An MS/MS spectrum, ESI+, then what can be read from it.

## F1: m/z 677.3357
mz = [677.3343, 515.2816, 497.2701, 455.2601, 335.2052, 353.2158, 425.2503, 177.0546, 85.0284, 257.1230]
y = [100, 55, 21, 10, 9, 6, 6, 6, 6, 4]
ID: Mass differences fit C6H10O5 to 515.2816. Small ions: 85.0284 C4H5O2+. Formula: undetermined. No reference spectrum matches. Energy setting: 27.5.

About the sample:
Study organism: Zea mays
Mass spectrometer: Q Exactive
Title: Reference metabolome of Zea mays, several tissues, redundant spectra removed
